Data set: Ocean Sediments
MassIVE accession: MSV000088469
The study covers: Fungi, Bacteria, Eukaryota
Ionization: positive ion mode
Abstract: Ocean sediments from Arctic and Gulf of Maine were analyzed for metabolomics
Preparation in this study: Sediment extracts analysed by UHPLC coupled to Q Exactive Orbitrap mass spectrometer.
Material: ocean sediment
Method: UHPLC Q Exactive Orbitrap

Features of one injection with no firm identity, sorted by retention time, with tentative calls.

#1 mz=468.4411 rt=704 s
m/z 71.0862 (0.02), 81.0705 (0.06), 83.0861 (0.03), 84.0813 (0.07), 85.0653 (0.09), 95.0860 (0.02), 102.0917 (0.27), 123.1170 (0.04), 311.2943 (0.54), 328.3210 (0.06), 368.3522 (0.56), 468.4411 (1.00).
Likely CCCCCCCCCCCCCCCCCC(=O)OCCN1C(C)(C)CC(O)CC1(C)C or a close isomer (C29H57NO3, [M+H]+). Class: Fatty Acyls.
Peaks: m/z 468.4411 C29H58NO3+ (precursor); m/z 368.3522 C23H46NO2+; m/z 328.3210 C20H42NO2+; m/z 311.2943 C20H39O2+; m/z 123.1170 C9H15+; m/z 102.0917 C5H12NO+; m/z 95.0860 C7H11+; m/z 85.0653 C5H9O+; m/z 84.0813 C5H10N+; m/z 83.0861 C6H11+; m/z 81.0705 C6H9+
Structure candidates for C29H57NO3 [M+H]+, most likely first: CCCCCCCCCCCCCCCCCC(=O)OCCN1C(C)(C)CC(O)CC1(C)C, p=0.71; something else, p=0.29

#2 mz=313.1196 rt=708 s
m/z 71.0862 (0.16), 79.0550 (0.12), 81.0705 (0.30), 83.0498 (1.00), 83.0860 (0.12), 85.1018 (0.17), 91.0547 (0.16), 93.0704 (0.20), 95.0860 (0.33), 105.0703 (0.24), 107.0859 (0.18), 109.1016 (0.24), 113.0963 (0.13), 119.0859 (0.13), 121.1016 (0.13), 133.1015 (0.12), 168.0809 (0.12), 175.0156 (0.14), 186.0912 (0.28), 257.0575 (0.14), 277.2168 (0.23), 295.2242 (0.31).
Losses from the precursor: C4H8 to 257.0575. By mass alone: 133.1015 C10H13+, 121.1016 C9H13+, 119.0859 C9H11+, 113.0963 C7H13O+, 109.1016 C8H13+, 107.0859 C8H11+, 105.0703 C8H9+, 95.0860 C7H11+, 93.0704 C7H9+, 91.0547 C7H7+, 85.1018 C6H13+, 83.0860 C6H11+, 83.0498 C5H7O+, 81.0705 C6H9+, 71.0862 C5H11+.

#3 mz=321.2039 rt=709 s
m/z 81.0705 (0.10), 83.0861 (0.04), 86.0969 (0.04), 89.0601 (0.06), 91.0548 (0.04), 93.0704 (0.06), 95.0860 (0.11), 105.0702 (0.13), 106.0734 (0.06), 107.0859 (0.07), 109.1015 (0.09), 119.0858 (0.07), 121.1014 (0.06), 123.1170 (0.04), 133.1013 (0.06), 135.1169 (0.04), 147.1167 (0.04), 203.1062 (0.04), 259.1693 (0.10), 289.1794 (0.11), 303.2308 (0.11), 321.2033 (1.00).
Losses from the precursor: CH4O to 289.1794. By mass alone: 135.1169 C10H15+, 123.1170 C9H15+, 121.1014 C9H13+, 119.0858 C9H11+, 109.1015 C8H13+, 107.0859 C8H11+, 105.0702 C8H9+, 95.0860 C7H11+, 93.0704 C7H9+, 91.0548 C7H7+, 89.0601 C4H9O2+, 86.0969 C5H12N+, 83.0861 C6H11+, 81.0705 C6H9+.

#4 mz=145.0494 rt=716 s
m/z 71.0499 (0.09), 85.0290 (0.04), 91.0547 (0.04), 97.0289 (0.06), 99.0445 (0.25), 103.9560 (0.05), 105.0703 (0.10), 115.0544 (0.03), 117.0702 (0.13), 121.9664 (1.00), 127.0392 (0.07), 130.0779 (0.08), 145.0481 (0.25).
Ion formula C6H9O4+; adduct and structure open. Some main peaks are unassigned, so the spectrum may be mixed.

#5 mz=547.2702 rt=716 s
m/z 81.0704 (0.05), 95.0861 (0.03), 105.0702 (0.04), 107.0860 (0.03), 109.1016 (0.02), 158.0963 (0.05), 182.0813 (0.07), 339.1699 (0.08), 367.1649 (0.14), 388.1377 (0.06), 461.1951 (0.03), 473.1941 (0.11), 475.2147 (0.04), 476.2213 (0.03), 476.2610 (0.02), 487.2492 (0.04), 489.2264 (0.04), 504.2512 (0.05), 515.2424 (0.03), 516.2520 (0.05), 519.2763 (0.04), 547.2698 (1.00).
Losses from the precursor: CO to 519.2763, C2H4O2 to 487.2492. By mass alone: 158.0963 C11H12N+, 109.1016 C8H13+, 107.0860 C8H11+, 105.0702 C8H9+, 95.0861 C7H11+, 81.0704 C6H9+.

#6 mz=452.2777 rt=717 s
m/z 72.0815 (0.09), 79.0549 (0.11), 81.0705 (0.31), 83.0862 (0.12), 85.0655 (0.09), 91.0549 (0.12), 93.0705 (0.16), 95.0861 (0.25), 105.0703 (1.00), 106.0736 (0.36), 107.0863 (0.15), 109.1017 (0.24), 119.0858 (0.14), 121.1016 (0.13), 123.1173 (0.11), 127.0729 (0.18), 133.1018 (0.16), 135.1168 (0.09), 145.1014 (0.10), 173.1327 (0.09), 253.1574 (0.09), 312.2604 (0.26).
By mass alone: 173.1327 C13H17+, 145.1014 C11H13+, 135.1168 C10H15+, 133.1018 C10H13+, 123.1173 C9H15+, 121.1016 C9H13+, 119.0858 C9H11+, 109.1017 C8H13+, 107.0863 C8H11+, 105.0703 C8H9+, 95.0861 C7H11+, 93.0705 C7H9+, 91.0549 C7H7+, 85.0655 C5H9O+, 83.0862 C6H11+, 81.0705 C6H9+, 79.0549 C6H7+, 72.0815 C4H10N+.

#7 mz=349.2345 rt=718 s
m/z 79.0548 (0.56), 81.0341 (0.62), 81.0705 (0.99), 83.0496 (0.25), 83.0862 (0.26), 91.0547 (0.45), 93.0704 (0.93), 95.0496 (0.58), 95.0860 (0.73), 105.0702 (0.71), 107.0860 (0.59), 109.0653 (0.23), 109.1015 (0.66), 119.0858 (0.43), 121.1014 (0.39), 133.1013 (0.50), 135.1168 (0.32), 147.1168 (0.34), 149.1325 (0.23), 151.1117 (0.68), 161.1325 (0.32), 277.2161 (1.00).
By mass alone: 151.1117 C10H15O+, 149.1325 C11H17+, 147.1168 C11H15+, 135.1168 C10H15+, 133.1013 C10H13+, 121.1014 C9H13+, 119.0858 C9H11+, 109.1015 C8H13+, 109.0653 C7H9O+, 107.0860 C8H11+, 105.0702 C8H9+, 95.0860 C7H11+, 95.0496 C6H7O+, 93.0704 C7H9+, 91.0547 C7H7+, 83.0862 C6H11+, 83.0496 C5H7O+, 81.0705 C6H9+, 81.0341 C5H5O+, 79.0548 C6H7+. Tentative formulas, best first: C19H34NaO4+ (score 0.09, explains 100%). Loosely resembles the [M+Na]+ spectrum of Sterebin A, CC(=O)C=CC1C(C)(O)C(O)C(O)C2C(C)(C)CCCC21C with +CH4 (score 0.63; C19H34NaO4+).

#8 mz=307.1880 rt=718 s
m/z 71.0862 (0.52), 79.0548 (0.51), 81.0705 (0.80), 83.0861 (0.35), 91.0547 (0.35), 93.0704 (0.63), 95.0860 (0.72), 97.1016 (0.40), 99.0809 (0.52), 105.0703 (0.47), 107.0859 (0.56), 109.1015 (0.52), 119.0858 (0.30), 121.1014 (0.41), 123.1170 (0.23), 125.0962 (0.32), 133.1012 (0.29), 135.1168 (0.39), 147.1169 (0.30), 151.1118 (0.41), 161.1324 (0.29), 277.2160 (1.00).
By mass alone: 151.1118 C10H15O+, 135.1168 C10H15+, 125.0962 C8H13O+, 123.1170 C9H15+, 121.1014 C9H13+, 109.1015 C8H13+, 107.0859 C8H11+, 105.0703 C8H9+, 99.0809 C6H11O+, 97.1016 C7H13+, 95.0860 C7H11+, 93.0704 C7H9+, 91.0547 C7H7+, 83.0861 C6H11+, 81.0705 C6H9+, 79.0548 C6H7+, 71.0862 C5H11+.

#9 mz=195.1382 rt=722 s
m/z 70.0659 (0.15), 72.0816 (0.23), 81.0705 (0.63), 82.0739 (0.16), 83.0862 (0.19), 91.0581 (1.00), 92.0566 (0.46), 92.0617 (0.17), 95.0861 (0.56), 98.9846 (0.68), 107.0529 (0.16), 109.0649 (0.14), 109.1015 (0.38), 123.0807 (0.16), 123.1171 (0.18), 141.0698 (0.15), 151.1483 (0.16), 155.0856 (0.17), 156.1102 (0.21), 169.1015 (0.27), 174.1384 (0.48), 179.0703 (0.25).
Losses from the precursor: CO2 to 151.1483. By mass alone: 151.1483 C11H19+, 123.1171 C9H15+, 123.0807 C8H11O+, 109.1015 C8H13+, 109.0649 C7H9O+, 95.0861 C7H11+, 83.0862 C6H11+, 81.0705 C6H9+.

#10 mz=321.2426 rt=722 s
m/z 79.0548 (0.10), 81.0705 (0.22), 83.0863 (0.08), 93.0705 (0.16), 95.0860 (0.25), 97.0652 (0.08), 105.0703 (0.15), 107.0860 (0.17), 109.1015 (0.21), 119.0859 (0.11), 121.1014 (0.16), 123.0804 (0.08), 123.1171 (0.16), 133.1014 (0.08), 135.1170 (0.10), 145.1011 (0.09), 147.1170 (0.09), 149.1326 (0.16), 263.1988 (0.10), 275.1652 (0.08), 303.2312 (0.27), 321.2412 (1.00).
By mass alone: 149.1326 C11H17+, 147.1170 C11H15+, 145.1011 C11H13+, 135.1170 C10H15+, 133.1014 C10H13+, 123.1171 C9H15+, 123.0804 C8H11O+, 121.1014 C9H13+, 119.0859 C9H11+, 109.1015 C8H13+, 107.0860 C8H11+, 105.0703 C8H9+, 97.0652 C6H9O+, 95.0860 C7H11+, 93.0705 C7H9+, 83.0863 C6H11+, 81.0705 C6H9+, 79.0548 C6H7+.

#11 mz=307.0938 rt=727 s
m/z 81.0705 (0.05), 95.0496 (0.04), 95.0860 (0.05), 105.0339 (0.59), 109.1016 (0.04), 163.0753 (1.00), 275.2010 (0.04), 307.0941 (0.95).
C17H16NaO4+; most likely C17H16O4 as [M+Na]+. No structure assigned.
Peaks: m/z 307.0941 C17H16NaO4+ (precursor); m/z 163.0753 C10H11O2+; m/z 105.0339 C7H5O+; m/z 95.0860 C7H11+; m/z 81.0705 C6H9+
Structure candidates for C17H16O4 [M+Na]+, most likely first: CC(COC(=O)c1ccccc1)OC(=O)c1ccccc1, p=0.47; 3-benzoyloxypropyl benzoate, O=C(OCCCOC(=O)c1ccccc1)c1ccccc1, p=0.14; something else, p=0.39

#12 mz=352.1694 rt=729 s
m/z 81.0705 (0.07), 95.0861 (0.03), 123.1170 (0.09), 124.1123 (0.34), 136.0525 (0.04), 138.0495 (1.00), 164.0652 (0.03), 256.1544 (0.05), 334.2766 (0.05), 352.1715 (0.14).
By mass alone: 124.1123 C8H14N+, 123.1170 C9H15+, 81.0705 C6H9+.

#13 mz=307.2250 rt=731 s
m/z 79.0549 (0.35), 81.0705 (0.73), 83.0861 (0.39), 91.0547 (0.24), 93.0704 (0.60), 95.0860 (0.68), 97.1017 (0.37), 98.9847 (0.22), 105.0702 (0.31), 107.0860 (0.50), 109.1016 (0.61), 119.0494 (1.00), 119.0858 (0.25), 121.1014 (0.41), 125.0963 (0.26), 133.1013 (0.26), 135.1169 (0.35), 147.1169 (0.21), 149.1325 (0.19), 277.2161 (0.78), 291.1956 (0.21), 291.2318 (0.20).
Tentatively the lipid MG 16:3 (C19H32O4, [M+H-H2O]+).
Peaks: m/z 291.1956 C18H27O3+ (loss of CH4); m/z 277.2161 C18H29O2+ (loss of CH2O); m/z 149.1325 C11H17+; m/z 147.1169 C11H15+; m/z 135.1169 C10H15+; m/z 133.1013 C10H13+; m/z 125.0963 C8H13O+; m/z 121.1014 C9H13+; m/z 119.0858 C9H11+; m/z 119.0494 C8H7O+; m/z 109.1016 C8H13+; m/z 107.0860 C8H11+; m/z 105.0702 C8H9+; m/z 97.1017 C7H13+; m/z 95.0860 C7H11+; m/z 93.0704 C7H9+; m/z 91.0547 C7H7+; m/z 83.0861 C6H11+; m/z 81.0705 C6H9+; m/z 79.0549 C6H7+

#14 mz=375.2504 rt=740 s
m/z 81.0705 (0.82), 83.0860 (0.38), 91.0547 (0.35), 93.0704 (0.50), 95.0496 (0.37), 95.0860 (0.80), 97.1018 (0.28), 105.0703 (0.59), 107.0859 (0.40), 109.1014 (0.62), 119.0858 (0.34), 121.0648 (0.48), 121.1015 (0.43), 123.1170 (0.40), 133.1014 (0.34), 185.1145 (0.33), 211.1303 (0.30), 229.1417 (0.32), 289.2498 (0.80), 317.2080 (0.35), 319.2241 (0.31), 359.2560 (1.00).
Best ion formula, uncertain: C21H36NaO4+.
Peaks: m/z 319.2241 C18H32NaO3+ (loss of C3H4O); m/z 229.1417 C10H22NaO4+; m/z 211.1303 C10H20NaO3+; m/z 185.1145 C8H18NaO3+; m/z 133.1014 C10H13+; m/z 123.1170 C9H15+; m/z 121.1015 C9H13+; m/z 121.0648 C8H9O+; m/z 119.0858 C9H11+; m/z 109.1014 C8H13+; m/z 107.0859 C8H11+; m/z 105.0703 C8H9+; m/z 97.1018 C7H13+; m/z 95.0860 C7H11+; m/z 95.0496 C6H7O+; m/z 93.0704 C7H9+; m/z 91.0547 C7H7+; m/z 83.0860 C6H11+; m/z 81.0705 C6H9+

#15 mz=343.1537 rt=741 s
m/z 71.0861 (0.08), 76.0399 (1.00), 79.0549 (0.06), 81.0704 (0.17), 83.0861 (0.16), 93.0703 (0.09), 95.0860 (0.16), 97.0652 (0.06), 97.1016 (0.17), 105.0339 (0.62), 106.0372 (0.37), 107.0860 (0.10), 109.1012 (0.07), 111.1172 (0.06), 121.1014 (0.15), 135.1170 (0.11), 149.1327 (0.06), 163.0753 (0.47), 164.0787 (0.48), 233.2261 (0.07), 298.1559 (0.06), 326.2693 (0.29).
Best ion formula, uncertain: C20H23O5+. Some main peaks are unassigned, so the spectrum may be mixed.
